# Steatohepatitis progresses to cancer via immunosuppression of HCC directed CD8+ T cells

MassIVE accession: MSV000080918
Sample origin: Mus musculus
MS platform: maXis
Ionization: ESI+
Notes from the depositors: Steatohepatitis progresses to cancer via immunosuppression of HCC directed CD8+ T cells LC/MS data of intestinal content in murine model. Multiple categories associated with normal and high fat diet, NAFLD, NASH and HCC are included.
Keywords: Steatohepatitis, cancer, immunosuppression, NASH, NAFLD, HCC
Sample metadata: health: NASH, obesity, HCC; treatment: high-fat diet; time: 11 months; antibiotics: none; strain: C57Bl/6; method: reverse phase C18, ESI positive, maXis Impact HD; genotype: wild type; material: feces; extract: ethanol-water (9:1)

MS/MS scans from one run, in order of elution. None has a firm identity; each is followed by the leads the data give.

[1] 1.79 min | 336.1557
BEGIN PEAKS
336.1550,100% C16H22N3O5+ (precursor)
173.0925,76% C7H13N2O3+
136.0757,23% C8H10NO+
261.1244,13% C14H17N2O3+
233.1278,8%
174.0948,5%
137.0795,3%
319.1286,2%
334.1703,2%
119.0495,2%
175.0954,2%
262.1279,2%
147.0436,1%
86.0985,1%
91.0550,1%
126.0406,1%
298.1760,1%
158.0927,1%
215.1370,1%
310.1526,1%
155.0789,1%
234.1311,1%
END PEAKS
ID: [M+H]+ of C16H21N3O5; probably Tyr-Pro-Gly, NC(Cc1ccc(O)cc1)C(=O)N1CCCC1C(=O)NCC(=O)O or a near isomer. Confidence 0.76.
Ranked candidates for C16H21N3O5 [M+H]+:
Tyr-Pro-Gly, NC(Cc1ccc(O)cc1)C(=O)N1CCCC1C(=O)NCC(=O)O 76%
none of these 24%

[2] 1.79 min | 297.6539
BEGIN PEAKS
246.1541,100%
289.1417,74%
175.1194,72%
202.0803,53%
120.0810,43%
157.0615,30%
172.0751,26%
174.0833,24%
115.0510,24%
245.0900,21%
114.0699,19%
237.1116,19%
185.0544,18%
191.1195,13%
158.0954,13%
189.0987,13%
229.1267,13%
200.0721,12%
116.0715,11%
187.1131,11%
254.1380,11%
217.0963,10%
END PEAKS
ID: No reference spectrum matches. No formula scored well.

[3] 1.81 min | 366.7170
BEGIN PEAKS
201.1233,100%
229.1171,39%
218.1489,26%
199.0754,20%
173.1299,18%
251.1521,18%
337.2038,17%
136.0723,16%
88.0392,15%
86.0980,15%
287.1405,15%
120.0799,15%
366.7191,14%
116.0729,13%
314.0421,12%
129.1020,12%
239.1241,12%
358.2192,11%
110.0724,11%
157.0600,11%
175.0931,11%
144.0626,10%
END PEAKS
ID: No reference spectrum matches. No formula scored well. Small ions: 88.0392 C3H6NO2+.

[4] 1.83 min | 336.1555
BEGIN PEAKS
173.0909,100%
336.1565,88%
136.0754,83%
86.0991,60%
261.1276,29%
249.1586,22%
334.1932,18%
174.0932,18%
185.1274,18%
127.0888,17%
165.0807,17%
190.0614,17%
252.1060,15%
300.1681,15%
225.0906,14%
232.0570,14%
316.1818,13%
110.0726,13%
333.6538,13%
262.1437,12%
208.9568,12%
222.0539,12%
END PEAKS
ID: Likely formula C16H21N3O5 ([M+H]+, ion C16H22N3O5+).

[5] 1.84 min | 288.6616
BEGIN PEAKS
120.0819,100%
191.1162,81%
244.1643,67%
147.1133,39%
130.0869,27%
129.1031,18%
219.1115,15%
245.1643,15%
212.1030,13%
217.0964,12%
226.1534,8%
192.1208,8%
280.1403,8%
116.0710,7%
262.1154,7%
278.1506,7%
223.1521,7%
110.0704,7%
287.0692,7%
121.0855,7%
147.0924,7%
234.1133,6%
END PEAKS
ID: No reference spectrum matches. No formula scored well.

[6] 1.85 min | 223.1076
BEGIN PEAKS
166.0871,100% C9H12NO2+
120.0812,72% C8H10N+
223.1099,49% C11H15N2O3+ (precursor)
177.1015,43%
141.9566,19%
159.9707,17%
167.0882,13%
193.0989,10%
121.0857,8%
173.9963,8%
140.0825,6%
137.0377,6%
139.9622,6%
138.0679,5%
181.0617,5% C8H9N2O3+
176.9700,5%
186.1360,5%
199.1769,5%
179.0636,5%
129.9934,5%
168.0886,5%
211.1375,5%
END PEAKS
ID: [M+H]+ of C11H14N2O3; probably Glycyl-phenylalanine, NCC(=O)NC(Cc1ccccc1)C(=O)O or a near isomer. This scan alone may not settle the call. Confidence 0.90.
Ranked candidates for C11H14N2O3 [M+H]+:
Glycyl-phenylalanine, NCC(=O)NC(Cc1ccccc1)C(=O)O 90%
none of these 10%

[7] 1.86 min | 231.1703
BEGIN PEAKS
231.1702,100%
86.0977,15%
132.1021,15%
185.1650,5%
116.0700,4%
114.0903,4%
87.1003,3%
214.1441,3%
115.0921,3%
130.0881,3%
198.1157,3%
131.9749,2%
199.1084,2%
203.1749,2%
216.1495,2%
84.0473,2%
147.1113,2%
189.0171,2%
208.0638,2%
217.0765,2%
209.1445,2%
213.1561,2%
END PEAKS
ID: Likely formula C11H22N2O3 ([M+H]+, ion C11H23N2O3+).

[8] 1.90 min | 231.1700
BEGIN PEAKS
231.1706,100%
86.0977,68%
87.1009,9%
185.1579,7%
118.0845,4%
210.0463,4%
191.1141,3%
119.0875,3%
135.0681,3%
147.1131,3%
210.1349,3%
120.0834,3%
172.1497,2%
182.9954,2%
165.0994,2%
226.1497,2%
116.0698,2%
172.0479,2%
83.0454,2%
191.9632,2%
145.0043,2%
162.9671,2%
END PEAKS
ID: Likely formula C11H22N2O3 ([M+H]+, ion C11H23N2O3+).

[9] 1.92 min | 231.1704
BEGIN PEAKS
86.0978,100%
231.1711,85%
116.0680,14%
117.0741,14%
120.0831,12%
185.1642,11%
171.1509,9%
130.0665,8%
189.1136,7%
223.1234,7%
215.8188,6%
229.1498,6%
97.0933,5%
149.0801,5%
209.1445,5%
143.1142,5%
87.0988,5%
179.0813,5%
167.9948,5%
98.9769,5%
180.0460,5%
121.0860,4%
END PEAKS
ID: Likely formula C11H22N2O3 ([M+H]+, ion C11H23N2O3+).

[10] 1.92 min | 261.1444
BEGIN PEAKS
261.1442,100% C11H21N2O5+ (precursor)
86.0975,25% C5H12N+
132.1028,20% C6H14NO2+
244.1193,12% C11H18NO5+
198.1109,8%
110.0716,7%
136.0742,6%
133.1051,6%
101.1079,6% C5H13N2+
167.1091,5%
120.0817,4% C8H10N+
177.0075,4%
130.0507,4% C5H8NO3+
158.9955,4%
239.0385,4%
126.0540,4%
88.0432,3%
91.0548,3% C7H7+
102.0463,3% C8H6+•
216.9437,3%
217.1420,3%
141.0412,3%
END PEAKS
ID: [M+H]+ of C11H20N2O5; a weak lead is gamma-Glutamylleucine, CC(C)CC(NC(=O)CCC(N)C(=O)O)C(=O)O or something close to it. Confidence 0.56.
Ranked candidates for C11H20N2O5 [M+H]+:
gamma-Glutamylleucine, CC(C)CC(NC(=O)CCC(N)C(=O)O)C(=O)O 34%
gamma-Glu-Ile, CCC(C)C(NC(=O)CCC(N)C(=O)O)C(=O)O 27%
2-[[(4S)-4-amino-4-carboxybutanoyl]amino]hexanoic acid, CCCCC(NC(=O)CCC(N)C(=O)O)C(=O)O 5%
none of these 34%

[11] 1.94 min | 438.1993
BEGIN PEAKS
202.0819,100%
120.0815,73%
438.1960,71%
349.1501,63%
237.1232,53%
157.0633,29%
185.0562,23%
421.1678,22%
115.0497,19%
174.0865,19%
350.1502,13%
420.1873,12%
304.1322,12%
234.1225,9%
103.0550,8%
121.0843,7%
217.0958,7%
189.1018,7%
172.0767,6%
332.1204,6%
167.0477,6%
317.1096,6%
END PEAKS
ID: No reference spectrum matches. No formula scored well. Small ions: 120.0815 C8H10N+, 103.0550 C8H7+. Possible markers: 120.0815 (phenylalanine immonium).

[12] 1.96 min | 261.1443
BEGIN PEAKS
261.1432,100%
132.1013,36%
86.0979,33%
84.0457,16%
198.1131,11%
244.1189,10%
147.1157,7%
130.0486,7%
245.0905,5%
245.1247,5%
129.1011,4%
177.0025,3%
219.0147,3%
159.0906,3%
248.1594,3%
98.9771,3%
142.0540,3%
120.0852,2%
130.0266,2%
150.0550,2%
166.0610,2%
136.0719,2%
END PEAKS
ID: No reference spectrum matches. No formula scored well. Mass differences fit NH3 to 244.1189, C5H7NO3 to 132.1013.

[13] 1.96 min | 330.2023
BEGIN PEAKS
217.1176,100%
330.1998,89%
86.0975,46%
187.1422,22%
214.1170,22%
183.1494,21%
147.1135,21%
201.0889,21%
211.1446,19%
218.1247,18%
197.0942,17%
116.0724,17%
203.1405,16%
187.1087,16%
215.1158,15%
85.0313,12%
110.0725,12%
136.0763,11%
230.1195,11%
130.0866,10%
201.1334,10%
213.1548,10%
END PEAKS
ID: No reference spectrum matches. No formula scored well. Small ions: 147.1135 C6H15N2O2+, 136.0763 C8H10NO+, 130.0866 C6H12NO2+.

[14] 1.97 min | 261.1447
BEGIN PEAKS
261.1442,100% C11H21N2O5+ (precursor)
132.1015,77% C6H14NO2+
86.0986,26%
244.1194,16% C11H18NO5+
84.0451,15% C4H6NO+
130.0512,15% C5H8NO3+
198.1116,10%
142.0517,7%
177.0051,6%
120.0805,6% C8H10N+
162.9955,5%
136.0760,5% C8H10NO+
169.0876,5%
243.1360,5%
133.1064,4%
195.9298,4%
147.1151,4%
200.0199,3%
176.1679,3%
239.0478,3%
156.0642,3%
237.0354,3%
END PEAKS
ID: [M+H]+ of C11H20N2O5; a weak lead is gamma-Glutamylleucine, CC(C)CC(NC(=O)CCC(N)C(=O)O)C(=O)O or something close to it. Confidence 0.58.
Ranked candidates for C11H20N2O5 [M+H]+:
gamma-Glutamylleucine, CC(C)CC(NC(=O)CCC(N)C(=O)O)C(=O)O 45%
gamma-Glu-Ile, CCC(C)C(NC(=O)CCC(N)C(=O)O)C(=O)O 26%
2-[[(4S)-4-amino-4-carboxybutanoyl]amino]hexanoic acid, CCCCC(NC(=O)CCC(N)C(=O)O)C(=O)O 4%
none of these 25%

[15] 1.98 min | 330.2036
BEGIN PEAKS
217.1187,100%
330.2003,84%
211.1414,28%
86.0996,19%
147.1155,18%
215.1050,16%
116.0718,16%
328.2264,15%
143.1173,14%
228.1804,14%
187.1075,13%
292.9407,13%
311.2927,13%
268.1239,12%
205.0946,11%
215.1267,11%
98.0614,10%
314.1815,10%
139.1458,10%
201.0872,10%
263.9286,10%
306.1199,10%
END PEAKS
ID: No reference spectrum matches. No formula scored well.

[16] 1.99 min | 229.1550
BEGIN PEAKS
229.1553,100% C11H21N2O3+ (precursor)
116.0713,48% C5H10NO2+
86.0985,30%
173.1282,7% C8H17N2O2+
147.1126,5% C6H15N2O2+
132.1025,5% C6H14NO2+
212.0933,4%
84.0828,3%
130.0860,2% C6H12NO2+
168.1031,2% C9H14NO2+
156.0808,2%
87.1026,2%
201.1252,2%
112.0878,2%
129.1035,2%
131.0919,2%
170.0619,1%
120.0810,1%
186.1115,1%
205.0556,1%
130.0641,1%
223.0485,1%
END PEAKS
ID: Likely formula C11H20N2O3 ([M+H]+, ion C11H21N2O3+). This scan alone may not settle the call. Confidence 0.92.

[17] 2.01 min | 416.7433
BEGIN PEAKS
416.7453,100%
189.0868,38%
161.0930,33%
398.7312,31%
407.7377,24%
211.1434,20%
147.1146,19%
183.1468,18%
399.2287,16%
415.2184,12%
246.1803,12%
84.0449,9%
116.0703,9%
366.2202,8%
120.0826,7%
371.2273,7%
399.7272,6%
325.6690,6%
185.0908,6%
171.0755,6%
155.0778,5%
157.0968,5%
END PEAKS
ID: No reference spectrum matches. No formula scored well. Small ions: 161.0930 C6H13N2O3+, 116.0703 C5H10NO2+, 84.0449 C4H6NO+. Possible markers: 84.0449 (glutamate or glutamine fragment).

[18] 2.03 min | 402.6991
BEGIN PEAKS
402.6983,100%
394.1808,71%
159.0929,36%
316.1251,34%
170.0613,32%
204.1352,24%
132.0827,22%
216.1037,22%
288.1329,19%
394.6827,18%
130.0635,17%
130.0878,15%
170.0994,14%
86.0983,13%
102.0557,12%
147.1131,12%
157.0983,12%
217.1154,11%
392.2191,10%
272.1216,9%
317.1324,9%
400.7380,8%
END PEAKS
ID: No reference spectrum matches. No formula scored well. Small ions: 147.1131 C6H15N2O2+, 102.0557 C4H8NO2+.

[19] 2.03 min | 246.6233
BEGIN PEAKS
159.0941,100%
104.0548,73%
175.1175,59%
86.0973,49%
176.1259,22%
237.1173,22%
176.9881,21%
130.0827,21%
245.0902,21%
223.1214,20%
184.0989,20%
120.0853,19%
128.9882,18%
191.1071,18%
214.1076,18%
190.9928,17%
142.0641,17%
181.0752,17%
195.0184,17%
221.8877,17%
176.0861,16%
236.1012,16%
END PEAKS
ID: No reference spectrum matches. No formula scored well.

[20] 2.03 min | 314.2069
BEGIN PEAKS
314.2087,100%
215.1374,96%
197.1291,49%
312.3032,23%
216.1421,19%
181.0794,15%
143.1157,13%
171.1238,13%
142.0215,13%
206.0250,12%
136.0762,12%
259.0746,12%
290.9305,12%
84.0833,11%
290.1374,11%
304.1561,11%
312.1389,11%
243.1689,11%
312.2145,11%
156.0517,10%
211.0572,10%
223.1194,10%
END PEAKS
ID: Composition C15H28N3O4+; not identified further. This scan alone may not settle the call.

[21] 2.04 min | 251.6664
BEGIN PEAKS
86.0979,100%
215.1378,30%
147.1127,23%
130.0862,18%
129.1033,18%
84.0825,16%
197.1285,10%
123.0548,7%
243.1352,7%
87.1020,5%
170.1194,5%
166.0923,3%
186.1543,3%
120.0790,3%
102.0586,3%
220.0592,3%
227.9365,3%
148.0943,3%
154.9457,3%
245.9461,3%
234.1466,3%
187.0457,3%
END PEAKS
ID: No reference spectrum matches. No formula scored well.

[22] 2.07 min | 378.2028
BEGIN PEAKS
136.0760,100% C8H10NO+
378.2029,90% C19H28N3O5+ (precursor)
263.1373,60%
279.1325,36%
116.0704,27% C5H10NO2+
147.0449,9% C9H7O2+
262.1072,9% C14H16NO4+
264.1375,9%
209.0964,8%
181.0938,7%
129.1015,7%
119.0492,7% C8H7O+
246.1117,6%
137.0780,6%
169.0970,6% C8H13N2O2+
217.1339,5% C13H17N2O+
355.1952,5%
358.1971,5%
361.1798,4%
218.0962,4% C16H12N+
218.1370,4%
376.1859,4%
END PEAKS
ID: Likely formula C19H27N3O5 ([M+H]+, ion C19H28N3O5+). This scan alone may not settle the call. Confidence 0.77.
Ranked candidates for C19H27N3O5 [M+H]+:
Val-Tyr-Pro, CC(C)C(N)C(=O)NC(Cc1ccc(O)cc1)C(=O)N1CCCC1C(=O)O 24%
Tyr-Val-Pro, CC(C)C(NC(=O)C(N)Cc1ccc(O)cc1)C(=O)N1CCCC1C(=O)O 16%
none of these 60%
